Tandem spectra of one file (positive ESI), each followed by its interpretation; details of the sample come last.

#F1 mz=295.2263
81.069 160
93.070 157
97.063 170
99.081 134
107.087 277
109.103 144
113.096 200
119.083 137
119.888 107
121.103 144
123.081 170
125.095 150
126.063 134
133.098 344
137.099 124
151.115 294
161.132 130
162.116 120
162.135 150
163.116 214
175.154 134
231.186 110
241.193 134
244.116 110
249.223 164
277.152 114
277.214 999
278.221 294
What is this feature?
By mass alone: 161.132 C12H17+, 99.081 C6H11O+, 93.070 C7H9+. RT = 4.0 min

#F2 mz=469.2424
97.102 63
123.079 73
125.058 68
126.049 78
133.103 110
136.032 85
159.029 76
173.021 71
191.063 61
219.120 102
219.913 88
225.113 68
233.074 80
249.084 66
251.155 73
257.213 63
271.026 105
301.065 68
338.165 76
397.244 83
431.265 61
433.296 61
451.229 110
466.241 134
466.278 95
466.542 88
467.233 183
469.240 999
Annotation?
The ion is C22H38NaO9+. Another ion of the same compound would help confirm this. RT = 4.4 min

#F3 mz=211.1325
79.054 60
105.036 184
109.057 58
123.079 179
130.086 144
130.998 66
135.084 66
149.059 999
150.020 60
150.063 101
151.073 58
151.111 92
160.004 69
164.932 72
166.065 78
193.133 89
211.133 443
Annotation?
Best ion formula, uncertain: C12H19O3+. (p = 0.81). RT = 4.3 min.
Chance of each structure for C12H18O3 [M+H]+: 0.07 1-(3,4-dimethoxyphenyl)butan-1-ol, CCCC(O)c1ccc(OC)c(OC)c1; 0.03 1,2,3-trimethoxy-4,5,6-trimethylbenzene, COc1c(C)c(C)c(C)c(OC)c1OC; 0.90 not listed
Fragment ions: 79.054: C6H7+; 149.059: C9H9O2+ (loss of C3H10O); 151.111: C10H15O+ (loss of C2H4O2); 211.133: C12H19O3+ precursor

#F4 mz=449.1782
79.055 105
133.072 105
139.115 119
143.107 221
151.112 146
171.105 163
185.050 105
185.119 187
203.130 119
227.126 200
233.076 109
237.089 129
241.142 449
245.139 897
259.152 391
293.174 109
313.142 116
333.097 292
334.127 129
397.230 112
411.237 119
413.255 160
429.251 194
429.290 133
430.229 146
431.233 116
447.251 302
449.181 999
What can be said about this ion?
Best ion formula, uncertain: C21H30NaO9+. This scan alone may not settle the call. (p = 0.79). RT = 4.4 min.
Fragment ions: 79.055: C6H7+; 143.107: C8H15O2+; 151.112: C10H15O+; 227.126: C12H19O4+; 237.089: C14H14NaO2+; 241.142: C11H22NaO4+; 245.139: C12H21O5+; 259.152: C11H24NaO5+; 293.174: C17H25O4+; 334.127: C14H22O9+•; 449.181: C21H30NaO9+ precursor

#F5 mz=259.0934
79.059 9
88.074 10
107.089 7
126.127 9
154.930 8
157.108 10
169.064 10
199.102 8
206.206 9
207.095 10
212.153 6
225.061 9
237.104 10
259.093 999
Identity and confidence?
Best ion formula, uncertain: C13H16NaO4+. This scan alone may not settle the call. RT = 4.1 min

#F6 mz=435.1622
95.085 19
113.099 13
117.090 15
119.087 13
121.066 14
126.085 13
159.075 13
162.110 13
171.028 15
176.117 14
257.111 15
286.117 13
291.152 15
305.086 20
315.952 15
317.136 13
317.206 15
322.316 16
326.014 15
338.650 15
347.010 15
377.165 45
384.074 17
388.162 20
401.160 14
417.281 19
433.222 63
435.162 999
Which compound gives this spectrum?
Best ion formula, uncertain: C20H28NaO9+. This scan alone may not settle the call. RT = 4.1 min

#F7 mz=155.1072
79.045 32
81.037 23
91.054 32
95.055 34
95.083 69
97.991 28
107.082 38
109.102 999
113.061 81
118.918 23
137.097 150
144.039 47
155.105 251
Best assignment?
C9H15O2+; most likely C9H14O2 as [M+H]+. No structure assigned. This scan alone may not settle the call. (p = 0.90). RT = 4.2 min.
Chance of each structure for C9H14O2 [M+H]+: 0.34 4-methyl-2-propan-2-yl-2,3-dihydropyran-6-one, CC1=CC(=O)OC(C(C)C)C1; 0.14 2-nonen-4-olide, CCCCCC1C=CC(=O)O1; 0.03 2-butan-2-yl-2,3-dihydropyran-6-one, CCC(C)C1CC=CC(=O)O1; 0.03 2-butyl-3-methyl-2H-furan-5-one, CCCCC1OC(=O)C=C1C; 0.03 2-(3-methylcyclohexen-1-yl)acetic acid, CC1C=C(CC(=O)O)CCC1; 0.43 not listed
Fragment ions: 109.102: C8H13+ (loss of CH2O2); 155.105: C9H15O2+ precursor

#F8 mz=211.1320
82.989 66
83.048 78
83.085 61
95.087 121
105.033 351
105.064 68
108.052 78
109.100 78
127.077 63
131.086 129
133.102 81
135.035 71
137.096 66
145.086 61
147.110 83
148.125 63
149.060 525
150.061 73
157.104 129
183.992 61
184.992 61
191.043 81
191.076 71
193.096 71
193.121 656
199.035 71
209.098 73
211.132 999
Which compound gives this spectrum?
The ion is C12H19O3+. This scan alone may not settle the call. RT = 4.3 min

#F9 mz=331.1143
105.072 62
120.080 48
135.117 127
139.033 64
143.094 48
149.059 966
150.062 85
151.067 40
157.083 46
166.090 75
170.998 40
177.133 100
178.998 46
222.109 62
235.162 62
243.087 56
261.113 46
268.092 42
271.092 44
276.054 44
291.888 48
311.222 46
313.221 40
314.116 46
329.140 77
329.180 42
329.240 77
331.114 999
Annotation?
Best ion formula, uncertain: C16H20NaO6+. (p = 0.60). RT = 4.1 min.
Fragment ions: 135.117: C10H15+; 149.059: C9H9O2+; 157.083: C6H14NaO3+; 243.087: C11H15O6+ (loss of C5H5Na); 261.113: C15H17O4+ (loss of CH3NaO2); 331.114: C16H20NaO6+ precursor

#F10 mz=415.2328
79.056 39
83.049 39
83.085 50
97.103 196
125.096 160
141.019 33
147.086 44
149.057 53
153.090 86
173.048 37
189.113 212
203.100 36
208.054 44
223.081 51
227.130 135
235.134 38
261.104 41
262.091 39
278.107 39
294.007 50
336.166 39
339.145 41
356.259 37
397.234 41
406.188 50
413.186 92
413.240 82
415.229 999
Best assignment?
The ion is C21H35O8+. This scan alone may not settle the call. RT = 4.1 min

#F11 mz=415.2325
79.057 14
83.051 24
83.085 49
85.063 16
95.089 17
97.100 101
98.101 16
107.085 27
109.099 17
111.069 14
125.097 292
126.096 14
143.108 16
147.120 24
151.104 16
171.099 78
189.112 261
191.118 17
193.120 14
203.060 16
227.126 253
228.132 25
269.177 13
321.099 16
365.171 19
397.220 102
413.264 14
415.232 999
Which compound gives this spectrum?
The ion is C21H35O8+. This scan alone may not settle the call. (p = 0.92). RT = 4.2 min.
Fragment ions: 83.085: C6H11+; 97.100: C7H13+; 107.085: C8H11+; 125.097: C8H13O+; 189.112: C9H17O4+; 397.220: C21H33O7+ (loss of H2O); 415.232: C21H35O8+ precursor

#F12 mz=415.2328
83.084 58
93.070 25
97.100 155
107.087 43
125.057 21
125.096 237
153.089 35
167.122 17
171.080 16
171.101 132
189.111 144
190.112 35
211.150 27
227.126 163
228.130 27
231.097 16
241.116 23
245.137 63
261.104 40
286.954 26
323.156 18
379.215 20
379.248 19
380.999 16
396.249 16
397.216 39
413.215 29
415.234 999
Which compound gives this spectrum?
Best ion formula, uncertain: C21H35O8+. This scan alone may not settle the call. (p = 0.90). RT = 4.1 min.
Fragment ions: 93.070: C7H9+; 125.096: C8H13O+; 171.080: C12H11O+; 171.101: C9H15O3+; 189.111: C9H17O4+; 227.126: C12H19O4+; 245.137: C12H21O5+; 415.234: C21H35O8+ precursor

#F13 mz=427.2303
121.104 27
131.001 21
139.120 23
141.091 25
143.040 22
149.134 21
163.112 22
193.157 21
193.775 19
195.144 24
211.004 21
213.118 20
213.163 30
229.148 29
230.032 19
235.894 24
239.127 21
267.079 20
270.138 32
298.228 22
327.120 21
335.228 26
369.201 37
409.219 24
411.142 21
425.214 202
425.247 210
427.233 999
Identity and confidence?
The ion is C20H36NaO8+. Another ion of the same compound would help confirm this. RT = 4.0 min

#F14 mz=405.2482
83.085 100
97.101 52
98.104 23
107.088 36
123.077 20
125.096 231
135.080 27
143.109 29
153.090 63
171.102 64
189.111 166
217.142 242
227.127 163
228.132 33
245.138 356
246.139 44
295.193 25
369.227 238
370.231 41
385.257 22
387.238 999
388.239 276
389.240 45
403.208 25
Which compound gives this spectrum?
Best ion formula, uncertain: C20H37O8+. RT = 4.0 min.
Fragment ions: 83.085: C6H11+; 97.101: C7H13+; 125.096: C8H13O+; 171.102: C9H15O3+; 189.111: C9H17O4+; 217.142: C11H21O4+; 227.127: C12H19O4+; 245.138: C12H21O5+; 369.227: C20H33O6+ (loss of 2 H2O); 387.238: C20H35O7+ (loss of H2O)

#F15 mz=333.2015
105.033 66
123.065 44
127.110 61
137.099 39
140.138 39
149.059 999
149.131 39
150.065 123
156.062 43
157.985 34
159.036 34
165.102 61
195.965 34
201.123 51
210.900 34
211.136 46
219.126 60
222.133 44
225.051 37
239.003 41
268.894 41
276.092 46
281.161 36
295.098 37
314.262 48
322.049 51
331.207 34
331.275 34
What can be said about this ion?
Best ion formula, uncertain: C18H30NaO4+. Another ion of the same compound would help confirm this. (p = 0.70). RT = 4.4 min.
Fragment ions: 105.033: C7H5O+; 123.065: C4H11O4+; 149.059: C9H9O2+

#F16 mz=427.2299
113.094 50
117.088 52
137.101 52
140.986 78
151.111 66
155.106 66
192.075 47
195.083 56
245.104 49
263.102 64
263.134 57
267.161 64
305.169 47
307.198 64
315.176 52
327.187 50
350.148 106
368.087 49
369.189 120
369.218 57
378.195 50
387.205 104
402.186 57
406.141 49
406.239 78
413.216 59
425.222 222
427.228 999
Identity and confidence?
The ion is C20H36NaO8+. Another ion of the same compound would help confirm this. RT = 4.0 min

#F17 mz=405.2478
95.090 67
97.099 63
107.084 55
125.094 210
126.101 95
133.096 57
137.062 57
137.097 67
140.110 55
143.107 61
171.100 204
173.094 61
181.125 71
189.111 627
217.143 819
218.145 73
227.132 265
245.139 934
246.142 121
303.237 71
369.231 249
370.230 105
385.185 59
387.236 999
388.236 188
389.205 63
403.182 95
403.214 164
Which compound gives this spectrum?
Best ion formula, uncertain: C20H37O8+. RT = 4.0 min.
Fragment ions: 137.097: C9H13O+; 143.107: C8H15O2+; 171.100: C9H15O3+; 217.143: C11H21O4+; 245.139: C12H21O5+; 387.236: C20H35O7+ (loss of H2O)

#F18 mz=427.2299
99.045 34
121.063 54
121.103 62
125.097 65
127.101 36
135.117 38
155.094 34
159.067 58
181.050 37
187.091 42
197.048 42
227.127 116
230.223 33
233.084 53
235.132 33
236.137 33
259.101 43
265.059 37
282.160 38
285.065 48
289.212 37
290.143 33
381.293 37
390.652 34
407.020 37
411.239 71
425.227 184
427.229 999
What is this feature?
By mass alone: 135.117 C10H15+, 125.097 C8H13O+. RT = 4.3 min

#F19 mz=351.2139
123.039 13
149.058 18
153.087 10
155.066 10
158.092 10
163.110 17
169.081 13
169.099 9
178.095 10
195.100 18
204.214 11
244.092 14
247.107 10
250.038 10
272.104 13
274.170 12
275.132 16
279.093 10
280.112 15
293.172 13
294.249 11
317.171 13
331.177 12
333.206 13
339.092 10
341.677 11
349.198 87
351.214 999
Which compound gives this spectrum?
Best ion formula, uncertain: C18H32NaO5+. Another ion of the same compound would help confirm this. RT = 4.3 min

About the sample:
Organism or sample type: Homo sapiens
Acquired on: maXis
Study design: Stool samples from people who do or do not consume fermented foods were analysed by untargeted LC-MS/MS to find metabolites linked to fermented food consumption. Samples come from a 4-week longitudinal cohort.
Material: feces
Dataset: Danone fermentation study
Tags: fecal, fermentation, fermented foods
Accession: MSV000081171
